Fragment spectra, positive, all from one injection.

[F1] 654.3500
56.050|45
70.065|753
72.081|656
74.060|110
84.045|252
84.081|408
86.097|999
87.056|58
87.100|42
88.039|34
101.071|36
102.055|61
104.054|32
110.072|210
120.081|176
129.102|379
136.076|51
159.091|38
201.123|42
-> Tentative composition C34H48N5O8+. This ion alone may not settle the call. Observed at 212 s.
Fragment ions: 56.050 C3H6N+; 70.065 C4H8N+; 72.081 C4H10N+; 74.060 C3H8NO+; 84.045 C4H6NO+; 84.081 C5H10N+; 86.097 C5H12N+; 87.056 C3H7N2O+; 102.055 C4H8NO2+; 110.072 C5H8N3+; 120.081 C8H10N+; 129.102 C6H13N2O+; 136.076 C8H10NO+; 201.123 C9H17N2O3+

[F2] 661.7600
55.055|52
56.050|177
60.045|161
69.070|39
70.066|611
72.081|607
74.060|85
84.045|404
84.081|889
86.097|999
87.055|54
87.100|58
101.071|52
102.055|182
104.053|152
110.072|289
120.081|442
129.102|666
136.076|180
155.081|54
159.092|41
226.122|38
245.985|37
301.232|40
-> Low-mass fragments fit 136.076 C8H10NO+, 129.102 C6H13N2O+, 120.081 C8H10N+, 110.072 C5H8N3+, 102.055 C4H8NO2+, 101.071 C4H9N2O+, 87.055 C3H7N2O+, 86.097 C5H12N+, 84.081 C5H10N+, 84.045 C4H6NO+, 74.060 C3H8NO+, 72.081 C4H10N+, 70.066 C4H8N+, 60.045 C2H6NO+, 56.050 C3H6N+, 55.055 C4H7+. Formula: undetermined. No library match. Observed at 237 s.

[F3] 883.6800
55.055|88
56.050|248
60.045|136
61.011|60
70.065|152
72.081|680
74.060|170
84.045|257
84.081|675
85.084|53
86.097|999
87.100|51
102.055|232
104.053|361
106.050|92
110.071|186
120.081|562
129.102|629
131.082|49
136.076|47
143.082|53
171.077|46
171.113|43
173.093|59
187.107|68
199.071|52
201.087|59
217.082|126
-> Low-mass fragments fit 173.093 C7H13N2O3+, 143.082 C6H11N2O2+, 129.102 C6H13N2O+, 120.081 C8H10N+, 110.071 C5H8N3+, 106.050 C3H8NO3+, 102.055 C4H8NO2+, 86.097 C5H12N+, 84.081 C5H10N+, 84.045 C4H6NO+, 74.060 C3H8NO+, 72.081 C4H10N+, 70.065 C4H8N+, 60.045 C2H6NO+, 56.050 C3H6N+, 55.055 C4H7+. Formula: undetermined. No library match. Observed at 257 s.

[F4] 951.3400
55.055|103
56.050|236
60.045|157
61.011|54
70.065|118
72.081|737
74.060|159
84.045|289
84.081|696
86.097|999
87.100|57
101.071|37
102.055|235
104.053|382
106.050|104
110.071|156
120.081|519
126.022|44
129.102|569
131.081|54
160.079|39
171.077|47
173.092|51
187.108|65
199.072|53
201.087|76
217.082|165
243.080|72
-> Low-mass fragments fit 173.092 C7H13N2O3+, 131.081 C5H11N2O2+, 129.102 C6H13N2O+, 120.081 C8H10N+, 110.071 C5H8N3+, 106.050 C3H8NO3+, 102.055 C4H8NO2+, 86.097 C5H12N+, 84.081 C5H10N+, 84.045 C4H6NO+, 74.060 C3H8NO+, 72.081 C4H10N+, 70.065 C4H8N+, 60.045 C2H6NO+, 56.050 C3H6N+, 55.055 C4H7+. Formula: undetermined. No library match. Observed at 258 s.

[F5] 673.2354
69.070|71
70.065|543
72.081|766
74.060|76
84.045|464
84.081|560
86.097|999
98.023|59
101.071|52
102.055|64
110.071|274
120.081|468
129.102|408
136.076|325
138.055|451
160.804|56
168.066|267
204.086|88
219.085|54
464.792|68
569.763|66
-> Low-mass fragments fit 168.066 C8H10NO3+, 138.055 C7H8NO2+, 136.076 C8H10NO+, 129.102 C6H13N2O+, 120.081 C8H10N+, 110.071 C5H8N3+, 102.055 C4H8NO2+, 101.071 C4H9N2O+, 98.023 C4H4NO2+, 86.097 C5H12N+, 84.081 C5H10N+, 84.045 C4H6NO+, 74.060 C3H8NO+, 72.081 C4H10N+, 70.065 C4H8N+, 69.070 C5H9+. Formula: undetermined. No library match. Observed at 316 s.

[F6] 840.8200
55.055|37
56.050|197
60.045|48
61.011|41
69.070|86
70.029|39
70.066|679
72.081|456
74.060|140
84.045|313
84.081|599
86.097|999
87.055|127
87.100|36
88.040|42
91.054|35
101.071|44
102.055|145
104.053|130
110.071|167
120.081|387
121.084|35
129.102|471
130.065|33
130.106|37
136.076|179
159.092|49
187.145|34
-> Low-mass fragments fit 136.076 C8H10NO+, 129.102 C6H13N2O+, 120.081 C8H10N+, 110.071 C5H8N3+, 102.055 C4H8NO2+, 87.055 C3H7N2O+, 86.097 C5H12N+, 84.081 C5H10N+, 84.045 C4H6NO+, 74.060 C3H8NO+, 72.081 C4H10N+, 70.066 C4H8N+, 69.070 C5H9+, 56.050 C3H6N+. Formula: undetermined. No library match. Observed at 320 s.

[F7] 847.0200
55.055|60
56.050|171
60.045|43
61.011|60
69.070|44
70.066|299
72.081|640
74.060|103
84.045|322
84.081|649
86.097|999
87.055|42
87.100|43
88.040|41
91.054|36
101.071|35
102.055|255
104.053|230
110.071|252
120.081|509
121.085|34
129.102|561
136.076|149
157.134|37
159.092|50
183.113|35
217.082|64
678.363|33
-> Low-mass fragments fit 159.092 C10H11N2+, 136.076 C8H10NO+, 129.102 C6H13N2O+, 120.081 C8H10N+, 110.071 C5H8N3+, 102.055 C4H8NO2+, 86.097 C5H12N+, 84.081 C5H10N+, 84.045 C4H6NO+, 74.060 C3H8NO+, 72.081 C4H10N+, 70.066 C4H8N+, 56.050 C3H6N+, 55.055 C4H7+. Formula: undetermined. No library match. Observed at 330 s.

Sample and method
Source: Mus musculus
Instrument: Q Exactive
Preparation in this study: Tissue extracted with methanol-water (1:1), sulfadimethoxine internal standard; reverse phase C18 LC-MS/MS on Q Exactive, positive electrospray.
Extract: methanol-water (1:1)
Method: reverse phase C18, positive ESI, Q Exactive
Material: duodenum
Title: ABX 3D Mouse Plates 1-16
